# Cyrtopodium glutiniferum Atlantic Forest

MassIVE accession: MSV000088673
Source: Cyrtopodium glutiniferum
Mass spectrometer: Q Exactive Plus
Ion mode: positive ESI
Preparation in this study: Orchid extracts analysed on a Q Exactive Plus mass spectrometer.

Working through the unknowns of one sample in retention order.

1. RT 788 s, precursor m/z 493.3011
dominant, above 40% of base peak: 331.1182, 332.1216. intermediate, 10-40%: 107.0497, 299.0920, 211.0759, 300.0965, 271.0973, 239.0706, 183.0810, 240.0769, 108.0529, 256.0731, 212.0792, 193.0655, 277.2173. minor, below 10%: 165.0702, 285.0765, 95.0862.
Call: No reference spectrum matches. Formula: undetermined. Fragments with one fitting formula: 107.0497 C7H7O+, 95.0862 C7H11+.

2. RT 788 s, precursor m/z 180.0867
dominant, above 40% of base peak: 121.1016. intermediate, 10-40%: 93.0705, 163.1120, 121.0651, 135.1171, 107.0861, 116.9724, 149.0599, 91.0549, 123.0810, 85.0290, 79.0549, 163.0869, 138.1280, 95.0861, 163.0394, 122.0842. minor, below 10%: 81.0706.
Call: Ion formula C6H14NO5+; adduct and structure open. Another ion of the same compound would help confirm this. Some main peaks are unassigned, so the spectrum may be mixed.

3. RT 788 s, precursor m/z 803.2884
dominant, above 40% of base peak: 803.2877 [C41H48NaO15+ (precursor)]. intermediate, 10-40%: 175.0371 [C8H8NaO3+], 385.1265 [C19H22NaO7+], 399.1434 [C20H24NaO7+]. minor, below 10%: 410.1328 [C30H18O2+•], 205.0478 [C9H10NaO4+], 219.0631 [C10H12NaO4+], 423.1418, 386.1320, 137.0600 [C8H9O2+], 400.1465, 176.0407, 377.1009 [C20H18NaO6+], 761.2247, 563.1577 [C30H27O11+], 188.0445, 762.9635, 131.0488 [C9H7O+].
Call: Likely formula C41H48O15 ([M+Na]+, ion C41H48NaO15+). (p = 0.87).
Possible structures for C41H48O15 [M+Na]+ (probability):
- 21% COc1cc(C(O)C(CO)Oc2ccc(C(O)C(CO)Oc3c(OC)cc(C4Oc5c(OC)cc(C=CCO)cc5C4CO)cc3OC)cc2OC)ccc1O (in silico)
- 79% not listed

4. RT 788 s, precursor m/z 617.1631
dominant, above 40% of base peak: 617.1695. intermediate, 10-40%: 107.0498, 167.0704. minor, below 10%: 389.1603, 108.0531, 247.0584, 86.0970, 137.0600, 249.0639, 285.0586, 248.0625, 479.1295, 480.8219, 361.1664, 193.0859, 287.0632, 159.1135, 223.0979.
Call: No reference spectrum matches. Formula: undetermined. Fragments with one fitting formula: 159.1135 C7H15N2O2+, 107.0498 C7H7O+, 86.0970 C5H12N+.

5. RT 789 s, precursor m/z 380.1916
dominant, above 40% of base peak: 69.0342 [C4H5O+], 87.0447 [C4H7O2+]. intermediate, 10-40%: 155.0703 [C8H11O3+], 259.1184 [C12H19O6+ (loss of C4H11NO3)], 277.1278, 173.0818 [C8H13O4+], 106.0504, 105.0551 [C4H9O3+]. minor, below 10%: 191.0916 [C8H15O5+ (loss of C8H15NO4)], 60.0452, 275.2010, 362.2315, 109.0654, 363.1661, 278.1320, 345.1548.
Call: Likely CC(O)CC(=O)OC(C)CC(=O)OC(C)CC(=O)OC(C)CC(=O)O (C16H26O9, [M+NH4]+). Class: Carboxylic acids and derivatives. (p = 0.76).
Possible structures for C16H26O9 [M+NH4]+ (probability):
- 76% CC(O)CC(=O)OC(C)CC(=O)OC(C)CC(=O)OC(C)CC(=O)O
- 24% not listed

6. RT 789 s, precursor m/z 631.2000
dominant, above 40% of base peak: 137.0600 [C8H9O2+]. intermediate, 10-40%: 247.0581 [C11H12NaO5+], 271.0791 [C10H16NaO7+]. minor, below 10%: 159.0421 [C8H8NaO2+], 138.0633, 369.2350, 495.1668 [C27H27O9+ (loss of C2H9NaO5)], 531.2984, 248.0618, 107.0498, 122.0368.
Call: Likely formula C29H36O14 ([M+Na]+, ion C29H36NaO14+). (p = 0.88)

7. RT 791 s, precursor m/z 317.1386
dominant, above 40% of base peak: 137.0599 [C8H9O2+ (loss of C10H12O3)], 151.0756 [C9H11O2+ (loss of C9H10O3)]. intermediate, 10-40%: 88.0762, 81.0707 [C6H9+], 60.0451, 105.0705 [C8H9+], 163.0756 [C10H11O2+ (loss of C8H10O3)], 125.0598 [C7H9O2+ (loss of C11H12O3)], 123.0806 [C8H11O+ (loss of C10H10O4)], 317.1385 [C18H21O5+ (precursor)], 67.0549 [C5H7+], 299.2109. minor, below 10%: 106.0502, 277.9294, 121.0650 [C8H9O+ (loss of C10H12O4)], 107.0498 [C7H7O+], 97.0654 [C6H9O+], 287.1295 [C17H19O4+ (loss of CH2O)].
Call: Likely formula C18H20O5 ([M+H]+, ion C18H21O5+). (p = 0.79)

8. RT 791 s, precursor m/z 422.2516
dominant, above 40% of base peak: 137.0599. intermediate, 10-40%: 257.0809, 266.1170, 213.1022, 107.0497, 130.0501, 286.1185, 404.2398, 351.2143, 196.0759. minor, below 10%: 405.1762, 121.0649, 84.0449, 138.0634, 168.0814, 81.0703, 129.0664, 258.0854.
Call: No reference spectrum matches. Formula: undetermined. Fragments with one fitting formula: 130.0501 C5H8NO3+, 129.0664 C5H9N2O2+, 121.0649 C8H9O+, 107.0497 C7H7O+, 84.0449 C4H6NO+, 81.0703 C6H9+.

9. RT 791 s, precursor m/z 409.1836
dominant, above 40% of base peak: 409.1834 [C19H30NaO8+ (precursor)]. minor, below 10%: 305.1729 [C16H26NaO4+ (loss of C3H4O4)], 365.1930, 392.2414, 374.2313, 79.0548 [C6H7+], 95.0863 [C7H11+], 56.0502, 93.0703 [C7H9+], 107.0860 [C8H11+], 261.1825, 323.1818, 105.0704 [C8H9+], 125.0963 [C8H13O+], 67.0549 [C5H7+], 81.0704 [C6H9+], 109.0655 [C7H9O+], 145.1012 [C11H13+].
Call: Ion formula probably C19H30NaO8+. This scan alone may not settle the call. (p = 0.77)

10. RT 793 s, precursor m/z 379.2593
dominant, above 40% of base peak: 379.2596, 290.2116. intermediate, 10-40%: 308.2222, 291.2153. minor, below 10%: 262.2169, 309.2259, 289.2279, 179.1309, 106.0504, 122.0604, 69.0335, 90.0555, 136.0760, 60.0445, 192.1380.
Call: Likely formula C21H34N2O4 ([M+H]+, ion C21H35N2O4+).

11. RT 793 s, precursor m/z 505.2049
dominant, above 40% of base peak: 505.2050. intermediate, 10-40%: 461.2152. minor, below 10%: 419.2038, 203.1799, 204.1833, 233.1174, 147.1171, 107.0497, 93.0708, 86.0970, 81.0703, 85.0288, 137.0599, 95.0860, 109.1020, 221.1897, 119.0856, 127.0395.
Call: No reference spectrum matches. Formula: undetermined. Fragments with one fitting formula: 147.1171 C11H15+, 127.0395 C6H7O3+, 119.0856 C9H11+, 109.1020 C8H13+, 107.0497 C7H7O+, 95.0860 C7H11+, 86.0970 C5H12N+, 85.0288 C4H5O2+, 81.0703 C6H9+. Often a marker: 86.0970 (leucine or isoleucine immonium); isomers are possible.

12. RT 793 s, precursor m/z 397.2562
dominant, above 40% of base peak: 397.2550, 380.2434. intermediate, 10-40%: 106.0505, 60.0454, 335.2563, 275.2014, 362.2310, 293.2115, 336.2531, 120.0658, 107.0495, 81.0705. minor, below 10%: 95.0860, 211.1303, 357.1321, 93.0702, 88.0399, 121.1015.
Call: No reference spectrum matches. Formula: undetermined. Fragments with one fitting formula: 121.1015 C9H13+, 120.0658 C4H10NO3+, 107.0495 C7H7O+, 106.0505 C3H8NO3+, 95.0860 C7H11+, 93.0702 C7H9+, 88.0399 C3H6NO2+, 81.0705 C6H9+.

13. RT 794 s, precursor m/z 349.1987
dominant, above 40% of base peak: 349.1992 [C18H30NaO5+ (precursor)]. minor, below 10%: 279.1574 [C14H24NaO4+ (loss of C4H6O)], 95.0859 [C7H11+], 81.0706 [C6H9+], 109.1019 [C8H13+], 107.0858 [C8H11+], 69.0705 [C5H9+], 125.0967 [C8H13O+], 67.0549 [C5H7+], 331.1928, 93.0702 [C7H9+], 105.0705 [C8H9+], 295.2268, 91.0547 [C7H7+], 121.1018 [C9H13+], 135.1170 [C10H15+], 79.0548 [C6H7+], 83.0862 [C6H11+].
Call: Ion formula probably C18H30NaO5+. (p = 0.64)

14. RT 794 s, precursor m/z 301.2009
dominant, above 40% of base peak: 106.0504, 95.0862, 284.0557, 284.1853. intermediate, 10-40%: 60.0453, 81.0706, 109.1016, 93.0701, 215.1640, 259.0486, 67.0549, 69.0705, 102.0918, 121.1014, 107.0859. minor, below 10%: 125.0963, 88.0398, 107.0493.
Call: Ion formula probably C16H29O5+. Another ion of the same compound would help confirm this.

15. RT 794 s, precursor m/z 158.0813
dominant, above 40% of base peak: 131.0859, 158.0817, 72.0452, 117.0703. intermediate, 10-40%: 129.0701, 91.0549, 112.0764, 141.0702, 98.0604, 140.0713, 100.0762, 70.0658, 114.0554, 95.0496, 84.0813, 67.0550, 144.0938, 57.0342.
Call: Likely formula C7H11NO3 ([M+H]+, ion C7H12NO3+).
